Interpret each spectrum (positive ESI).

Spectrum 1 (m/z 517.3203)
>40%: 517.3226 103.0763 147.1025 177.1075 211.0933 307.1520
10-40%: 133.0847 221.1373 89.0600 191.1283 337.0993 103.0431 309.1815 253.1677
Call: By mass alone: 89.0600 C4H9O2+. Commonly read as 89.0600 (polyethylene glycol unit), though other structures fit. It comes off at 3.0 min.

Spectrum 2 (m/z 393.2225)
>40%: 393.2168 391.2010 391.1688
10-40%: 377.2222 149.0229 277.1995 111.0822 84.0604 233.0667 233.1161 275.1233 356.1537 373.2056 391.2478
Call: By mass alone: 111.0822 C7H11O+. It comes off at 3.8 min.

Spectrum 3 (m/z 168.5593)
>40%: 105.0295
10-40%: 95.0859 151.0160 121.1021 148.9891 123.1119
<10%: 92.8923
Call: No confident match or formula. It comes off at 4.0 min.

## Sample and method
Source: Homo sapiens
Instrument: maXis
Run details: material: skin swab; extract: 80% methanol; method: reverse phase C18, positive ESI, maXis II; treatment: decomposition of donor body outdoors; clinical group: deceased
Study: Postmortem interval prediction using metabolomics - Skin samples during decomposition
